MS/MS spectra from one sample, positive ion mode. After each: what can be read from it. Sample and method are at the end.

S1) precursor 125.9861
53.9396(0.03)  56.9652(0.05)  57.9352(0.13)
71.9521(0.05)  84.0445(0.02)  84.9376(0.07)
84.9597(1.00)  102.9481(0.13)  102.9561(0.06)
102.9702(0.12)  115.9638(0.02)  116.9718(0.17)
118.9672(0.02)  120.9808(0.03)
Reads as inorganic or metal-containing ion. (p = 0.80). It comes off at 5.3 min.

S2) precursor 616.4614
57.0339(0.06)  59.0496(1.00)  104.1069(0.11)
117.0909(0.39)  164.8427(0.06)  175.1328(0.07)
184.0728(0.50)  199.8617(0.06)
Fragments with one fitting formula: 117.0909 C6H13O2+, 104.1069 C5H14NO+, 59.0496 C3H7O+, 57.0339 C3H5O+. Ranked ion formulas (unconfirmed): C34H66NO6S+ 0.12. It comes off at 5.3 min.

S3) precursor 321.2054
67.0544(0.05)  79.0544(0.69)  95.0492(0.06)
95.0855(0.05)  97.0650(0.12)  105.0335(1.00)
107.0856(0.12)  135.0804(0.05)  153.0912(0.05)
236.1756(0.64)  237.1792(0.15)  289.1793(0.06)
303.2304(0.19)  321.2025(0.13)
C19H29O4+; most likely C19H28O4 as [M+H]+. No structure assigned. (p = 0.72). It comes off at 5.3 min.
Peaks: m/z 321.2025 C19H29O4+ precursor; m/z 289.1793 C18H25O3+ loss of CH4O; m/z 153.0912 C9H13O2+; m/z 135.0804 C9H11O+; m/z 107.0856 C8H11+; m/z 105.0335 C7H5O+; m/z 97.0650 C6H9O+; m/z 95.0855 C7H11+; m/z 95.0492 C6H7O+; m/z 79.0544 C6H7+; m/z 67.0544 C5H7+
Structure candidates for C19H28O4 [M+H]+, most likely first: 10% [(Z)-7,8-dihydroxy-3-methylundec-4-en-6-yl] benzoate, CCCC(O)C(O)C(C=CC(C)CC)OC(=O)c1ccccc1; 90% something else

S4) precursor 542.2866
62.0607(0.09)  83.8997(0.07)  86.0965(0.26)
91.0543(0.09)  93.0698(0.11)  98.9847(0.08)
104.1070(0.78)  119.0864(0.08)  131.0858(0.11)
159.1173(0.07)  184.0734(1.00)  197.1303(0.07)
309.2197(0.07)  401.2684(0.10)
Fragments with one fitting formula: 159.1173 C12H15+, 131.0858 C10H11+, 104.1070 C5H14NO+, 93.0698 C7H9+, 91.0543 C7H7+, 86.0965 C5H12N+, 62.0607 C2H8NO+. Often a marker: 104.1070 (choline); isomers are possible. Ranked ion formulas (unconfirmed): C27H45NO8P+ 0.49. It comes off at 5.3 min.

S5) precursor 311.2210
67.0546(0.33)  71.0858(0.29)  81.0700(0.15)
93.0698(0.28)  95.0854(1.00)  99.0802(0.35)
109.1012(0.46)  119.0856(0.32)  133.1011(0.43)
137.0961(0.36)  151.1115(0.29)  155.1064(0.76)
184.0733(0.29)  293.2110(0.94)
Mass differences fit H2O to 293.2110. Fragments with one fitting formula: 155.1064 C9H15O2+, 151.1115 C10H15O+, 137.0961 C9H13O+, 133.1011 C10H13+, 119.0856 C9H11+, 109.1012 C8H13+, 99.0802 C6H11O+, 95.0854 C7H11+, 93.0698 C7H9+, 81.0700 C6H9+, 71.0858 C5H11+, 67.0546 C5H7+. It comes off at 5.3 min.

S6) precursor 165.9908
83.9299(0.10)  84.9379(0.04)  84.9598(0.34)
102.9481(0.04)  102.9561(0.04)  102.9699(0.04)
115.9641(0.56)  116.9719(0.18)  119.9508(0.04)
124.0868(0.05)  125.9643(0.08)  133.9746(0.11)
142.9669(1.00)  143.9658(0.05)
Reads as inorganic or metal-containing ion. (p = 0.80). It comes off at 5.3 min.

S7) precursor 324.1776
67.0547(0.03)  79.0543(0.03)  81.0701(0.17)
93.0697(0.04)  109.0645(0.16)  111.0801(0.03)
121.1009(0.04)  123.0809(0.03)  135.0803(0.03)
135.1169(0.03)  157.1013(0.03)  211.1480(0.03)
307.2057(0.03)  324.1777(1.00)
C15H27NNaO5+; most likely C15H27NO5 as [M+Na]+. No structure assigned. Another ion of the same compound would help confirm this. (p = 0.76). It comes off at 5.3 min.
Peaks: m/z 324.1777 C15H27NNaO5+ precursor; m/z 157.1013 C12H13+; m/z 135.1169 C10H15+; m/z 135.0803 C9H11O+; m/z 123.0809 C8H11O+; m/z 121.1009 C9H13+; m/z 111.0801 C7H11O+; m/z 109.0645 C7H9O+; m/z 93.0697 C7H9+; m/z 81.0701 C6H9+; m/z 79.0543 C6H7+; m/z 67.0547 C5H7+

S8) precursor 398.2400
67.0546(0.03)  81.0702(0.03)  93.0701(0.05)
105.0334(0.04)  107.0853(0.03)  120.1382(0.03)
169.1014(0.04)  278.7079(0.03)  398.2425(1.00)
[M+Na]+ of C21H33N3O3; best candidate, uncertain: CC(C)(C)C(=O)Nc1cc(NC(=O)C(C)(C)C)cc(NC(=O)C(C)(C)C)c1. Another ion of the same compound would help confirm this. (p = 0.60). It comes off at 5.4 min.
Peaks: m/z 398.2425 C21H33N3NaO3+ precursor; m/z 169.1014 C13H13+; m/z 107.0853 C8H11+; m/z 105.0334 C7H5O+; m/z 93.0701 C7H9+; m/z 81.0702 C6H9+; m/z 67.0546 C5H7+

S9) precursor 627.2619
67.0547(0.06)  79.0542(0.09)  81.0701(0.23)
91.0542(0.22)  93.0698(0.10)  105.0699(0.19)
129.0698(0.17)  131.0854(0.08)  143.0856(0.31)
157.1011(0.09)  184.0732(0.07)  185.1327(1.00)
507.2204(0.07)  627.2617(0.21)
Tentative composition C28H44NaO14+. Another ion of the same compound would help confirm this. (p = 0.71). It comes off at 5.4 min.
Peaks: m/z 627.2617 C28H44NaO14+ precursor; m/z 507.2204 C24H36NaO10+; m/z 185.1327 C14H17+; m/z 157.1011 C12H13+; m/z 143.0856 C11H11+; m/z 131.0854 C10H11+; m/z 129.0698 C10H9+; m/z 105.0699 C8H9+; m/z 93.0698 C7H9+; m/z 91.0542 C7H7+; m/z 81.0701 C6H9+; m/z 79.0542 C6H7+; m/z 67.0547 C5H7+

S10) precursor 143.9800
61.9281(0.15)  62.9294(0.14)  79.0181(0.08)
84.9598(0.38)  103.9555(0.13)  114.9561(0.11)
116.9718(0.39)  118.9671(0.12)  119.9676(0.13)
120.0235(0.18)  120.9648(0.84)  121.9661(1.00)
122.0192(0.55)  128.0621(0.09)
Reads as inorganic or metal-containing ion. (p = 0.80). It comes off at 5.4 min.

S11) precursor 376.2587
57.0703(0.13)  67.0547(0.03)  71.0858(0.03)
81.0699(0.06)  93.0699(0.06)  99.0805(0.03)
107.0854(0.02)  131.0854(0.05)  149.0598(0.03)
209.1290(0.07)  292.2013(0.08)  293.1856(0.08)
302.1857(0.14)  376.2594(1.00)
[M+H]+ of C21H33N3O3; best candidate, uncertain: CC(C)(C)C(=O)Nc1cc(NC(=O)C(C)(C)C)cc(NC(=O)C(C)(C)C)c1. This scan alone may not settle the call. (p = 0.68). It comes off at 5.4 min.
Peaks: m/z 376.2594 C21H34N3O3+ precursor; m/z 302.1857 C17H24N3O2+ loss of C4H10O; m/z 293.1856 C16H25N2O3+ loss of C5H9N; m/z 292.2013 C16H26N3O2+ loss of C5H8O; m/z 209.1290 C11H17N2O2+; m/z 149.0598 C9H9O2+; m/z 131.0854 C10H11+; m/z 107.0854 C8H11+; m/z 99.0805 C6H11O+; m/z 93.0699 C7H9+; m/z 81.0699 C6H9+; m/z 71.0858 C5H11+; m/z 67.0547 C5H7+; m/z 57.0703 C4H9+
Structure candidates for C21H33N3O3 [M+H]+, most likely first: 68% CC(C)(C)C(=O)Nc1cc(NC(=O)C(C)(C)C)cc(NC(=O)C(C)(C)C)c1; 32% something else

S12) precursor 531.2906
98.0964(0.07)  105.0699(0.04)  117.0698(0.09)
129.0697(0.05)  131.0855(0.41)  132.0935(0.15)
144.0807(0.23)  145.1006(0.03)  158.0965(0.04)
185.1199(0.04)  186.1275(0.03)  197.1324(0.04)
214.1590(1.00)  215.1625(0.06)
Ranked ion formulas (unconfirmed): C25H43N2O10+ 0.72. If C25H43N2O10+: fragment formulas: 214.1590 C15H20N+, 197.1324 C15H17+, 158.0965 C11H12N+, 144.0807 C10H10N+, 131.0855 C10H11+, 129.0697 C10H9+, 117.0698 C9H9+, 98.0964 C6H12N+. It comes off at 5.4 min.

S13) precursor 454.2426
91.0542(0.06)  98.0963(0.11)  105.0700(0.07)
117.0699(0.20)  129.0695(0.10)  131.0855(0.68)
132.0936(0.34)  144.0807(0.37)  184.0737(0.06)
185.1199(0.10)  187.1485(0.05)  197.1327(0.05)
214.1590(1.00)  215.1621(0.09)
Ranked ion formulas (unconfirmed): C23H36NO8+ 0.74. If C23H36NO8+: peaks explained: 214.1590 C15H20N+, 197.1327 C15H17+, 187.1485 C14H19+, 131.0855 C10H11+, 129.0695 C10H9+, 117.0699 C9H9+, 105.0700 C8H9+, 91.0542 C7H7+. It comes off at 5.4 min.

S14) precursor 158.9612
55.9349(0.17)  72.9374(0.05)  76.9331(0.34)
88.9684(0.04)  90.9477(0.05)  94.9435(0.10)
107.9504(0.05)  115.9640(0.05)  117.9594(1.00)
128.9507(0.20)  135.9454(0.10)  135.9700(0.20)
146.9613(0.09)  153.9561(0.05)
Reads as inorganic or metal-containing ion. (p = 0.80). It comes off at 5.4 min.

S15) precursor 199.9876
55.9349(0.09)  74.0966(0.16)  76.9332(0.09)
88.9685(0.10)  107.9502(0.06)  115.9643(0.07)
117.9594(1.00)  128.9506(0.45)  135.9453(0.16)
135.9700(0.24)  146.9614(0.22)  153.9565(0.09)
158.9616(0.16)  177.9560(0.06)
Reads as inorganic or metal-containing ion. (p = 0.80). It comes off at 5.4 min.

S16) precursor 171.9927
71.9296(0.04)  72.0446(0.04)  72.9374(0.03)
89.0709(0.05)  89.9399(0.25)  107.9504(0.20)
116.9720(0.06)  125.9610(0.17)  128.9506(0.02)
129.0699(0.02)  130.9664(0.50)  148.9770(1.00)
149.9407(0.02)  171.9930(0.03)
Reads as inorganic or metal-containing ion. (p = 0.80). It comes off at 5.4 min.

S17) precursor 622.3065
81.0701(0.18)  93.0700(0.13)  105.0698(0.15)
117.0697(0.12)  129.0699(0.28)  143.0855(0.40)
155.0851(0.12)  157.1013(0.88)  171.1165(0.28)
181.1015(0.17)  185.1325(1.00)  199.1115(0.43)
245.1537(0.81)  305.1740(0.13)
Tentative composition C28H48NO14+. (p = 0.76). It comes off at 5.4 min.
Peaks: m/z 305.1740 C18H25O4+; m/z 245.1537 C16H21O2+; m/z 199.1115 C14H15O+; m/z 185.1325 C14H17+; m/z 181.1015 C14H13+; m/z 171.1165 C13H15+; m/z 157.1013 C12H13+; m/z 155.0851 C12H11+; m/z 143.0855 C11H11+; m/z 129.0699 C10H9+; m/z 117.0697 C9H9+; m/z 105.0698 C8H9+; m/z 93.0700 C7H9+; m/z 81.0701 C6H9+
Structure candidates for C28H44O14 [M+NH4]+, most likely first: 7% C=C(C(=O)OC)C1CCC2(C)C(OC3OC(CO)C(O)C(O)C3O)CCC(=C)C2C1OC1OC(CO)C(O)C(O)C1O (in silico); 3% C=C(C(=O)OC)C1CCC2(C)C(OC3OC(CO)C(OC4OC(CO)C(O)C(O)C4O)C(O)C3O)CCC(=C)C2C1O (in silico); 90% something else

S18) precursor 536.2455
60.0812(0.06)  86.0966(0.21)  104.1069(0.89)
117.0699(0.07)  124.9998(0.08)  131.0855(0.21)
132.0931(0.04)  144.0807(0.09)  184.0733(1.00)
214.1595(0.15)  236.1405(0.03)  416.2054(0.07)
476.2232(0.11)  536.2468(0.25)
Fragments with one fitting formula: 144.0807 C10H10N+, 131.0855 C10H11+, 117.0699 C9H9+, 104.1069 C5H14NO+, 86.0966 C5H12N+, 60.0812 C3H10N+. Often a marker: 104.1069 (choline); isomers are possible. Ranked ion formulas (unconfirmed): C25H39NNaO10+ 0.21. It comes off at 5.4 min.

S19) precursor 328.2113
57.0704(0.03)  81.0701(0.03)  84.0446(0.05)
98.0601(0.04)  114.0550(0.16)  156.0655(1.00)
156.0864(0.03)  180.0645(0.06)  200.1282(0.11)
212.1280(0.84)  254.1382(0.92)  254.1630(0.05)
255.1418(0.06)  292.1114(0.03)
Tentative composition C17H30NO5+. (p = 0.60). It comes off at 5.4 min.
Peaks: m/z 254.1382 C13H20NO4+ loss of C4H10O; m/z 212.1280 C11H18NO3+; m/z 200.1282 C10H18NO3+; m/z 180.0645 C9H10NO3+; m/z 156.0655 C7H10NO3+; m/z 114.0550 C5H8NO2+; m/z 98.0601 C5H8NO+; m/z 84.0446 C4H6NO+

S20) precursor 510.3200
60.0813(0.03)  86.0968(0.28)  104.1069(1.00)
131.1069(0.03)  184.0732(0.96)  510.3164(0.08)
A weak lead: LPC 16:1;O, C24H48NO8P, [M+H]+. (p = 0.95). It comes off at 5.4 min.
Peaks: m/z 510.3164 C24H49NO8P+ precursor; m/z 184.0732 C5H15NO4P+; m/z 104.1069 C5H14NO+; m/z 86.0968 C5H12N+

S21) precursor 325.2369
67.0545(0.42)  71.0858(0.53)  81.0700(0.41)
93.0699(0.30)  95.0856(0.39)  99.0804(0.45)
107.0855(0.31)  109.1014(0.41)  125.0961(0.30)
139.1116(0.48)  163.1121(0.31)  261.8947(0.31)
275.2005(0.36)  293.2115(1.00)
A weak lead: FA 18:3;O2 methyl ester, C19H32O4, [M+H]+. (p = 0.51). It comes off at 5.5 min.
Peaks: m/z 293.2115 C18H29O3+ loss of CH4O; m/z 275.2005 C18H27O2+ loss of CH6O2; m/z 163.1121 C11H15O+; m/z 139.1116 C9H15O+; m/z 125.0961 C8H13O+; m/z 109.1014 C8H13+; m/z 107.0855 C8H11+; m/z 99.0804 C6H11O+; m/z 95.0856 C7H11+; m/z 93.0699 C7H9+; m/z 81.0700 C6H9+; m/z 71.0858 C5H11+; m/z 67.0545 C5H7+

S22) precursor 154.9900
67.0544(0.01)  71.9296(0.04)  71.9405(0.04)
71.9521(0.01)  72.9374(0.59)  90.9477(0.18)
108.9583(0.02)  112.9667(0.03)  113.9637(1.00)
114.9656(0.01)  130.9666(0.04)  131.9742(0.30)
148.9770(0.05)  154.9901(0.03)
Reads as inorganic or metal-containing ion. (p = 0.80). It comes off at 5.5 min.

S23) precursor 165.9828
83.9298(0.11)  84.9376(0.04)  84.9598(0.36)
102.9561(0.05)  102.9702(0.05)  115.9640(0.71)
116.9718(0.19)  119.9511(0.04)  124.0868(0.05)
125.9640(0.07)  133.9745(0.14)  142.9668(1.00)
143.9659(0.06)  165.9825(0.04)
Reads as inorganic or metal-containing ion. (p = 0.80). It comes off at 5.5 min.

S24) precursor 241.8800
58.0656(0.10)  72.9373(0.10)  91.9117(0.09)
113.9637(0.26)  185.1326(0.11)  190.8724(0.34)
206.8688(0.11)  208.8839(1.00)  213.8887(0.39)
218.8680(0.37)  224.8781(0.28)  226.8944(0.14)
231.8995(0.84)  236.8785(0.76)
Reads as inorganic or metal-containing ion. (p = 0.80). It comes off at 5.5 min.

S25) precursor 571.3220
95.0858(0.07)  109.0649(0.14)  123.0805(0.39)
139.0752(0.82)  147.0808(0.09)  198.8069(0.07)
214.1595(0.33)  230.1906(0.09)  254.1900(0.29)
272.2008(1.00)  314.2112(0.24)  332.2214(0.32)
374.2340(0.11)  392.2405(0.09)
Tentative composition C28H47N2O10+. (p = 0.60). It comes off at 5.5 min.
Peaks: m/z 374.2340 C22H32NO4+; m/z 332.2214 C20H30NO3+; m/z 314.2112 C20H28NO2+; m/z 272.2008 C18H26NO+; m/z 254.1900 C18H24N+; m/z 230.1906 C16H24N+; m/z 214.1595 C15H20N+; m/z 147.0808 C10H11O+; m/z 139.0752 C8H11O2+; m/z 123.0805 C8H11O+; m/z 109.0649 C7H9O+; m/z 95.0858 C7H11+

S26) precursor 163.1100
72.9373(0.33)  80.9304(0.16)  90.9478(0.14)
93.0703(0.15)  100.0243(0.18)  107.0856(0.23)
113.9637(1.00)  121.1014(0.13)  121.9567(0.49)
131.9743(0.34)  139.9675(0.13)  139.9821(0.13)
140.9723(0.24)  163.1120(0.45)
Fragments with one fitting formula: 121.1014 C9H13+, 107.0856 C8H11+, 93.0703 C7H9+. It comes off at 5.5 min.

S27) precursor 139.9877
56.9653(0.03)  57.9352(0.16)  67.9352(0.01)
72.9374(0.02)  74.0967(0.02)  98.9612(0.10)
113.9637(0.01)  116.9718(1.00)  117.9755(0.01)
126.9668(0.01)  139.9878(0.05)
Reads as inorganic or metal-containing ion. (p = 0.80). It comes off at 5.5 min.

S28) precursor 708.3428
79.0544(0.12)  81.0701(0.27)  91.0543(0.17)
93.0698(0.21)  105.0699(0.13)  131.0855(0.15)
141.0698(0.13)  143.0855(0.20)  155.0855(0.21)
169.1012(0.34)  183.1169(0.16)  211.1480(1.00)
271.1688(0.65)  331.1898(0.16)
C32H54NO16+; most likely C32H50O16 as [M+NH4]+. No structure assigned. (p = 0.84). It comes off at 5.5 min.
Peaks: m/z 331.1898 C20H27O4+; m/z 271.1688 C18H23O2+; m/z 211.1480 C16H19+; m/z 183.1169 C14H15+; m/z 169.1012 C13H13+; m/z 155.0855 C12H11+; m/z 143.0855 C11H11+; m/z 141.0698 C11H9+; m/z 131.0855 C10H11+; m/z 105.0699 C8H9+; m/z 93.0698 C7H9+; m/z 91.0543 C7H7+; m/z 81.0701 C6H9+; m/z 79.0544 C6H7+

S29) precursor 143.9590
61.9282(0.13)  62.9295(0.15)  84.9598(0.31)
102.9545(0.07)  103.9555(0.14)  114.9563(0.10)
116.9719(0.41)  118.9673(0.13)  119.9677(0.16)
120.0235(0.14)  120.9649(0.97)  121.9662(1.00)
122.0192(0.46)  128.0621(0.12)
Reads as inorganic or metal-containing ion. (p = 0.80). It comes off at 5.6 min.

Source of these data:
Source: Mus musculus
Instrument: Q Exactive
Preparation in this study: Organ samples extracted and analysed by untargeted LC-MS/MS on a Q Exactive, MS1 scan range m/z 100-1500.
Sample metadata: sex: female; material: heart
Data set: ABX 3D Mouse Plates 22-28
Tags: 3DMouse
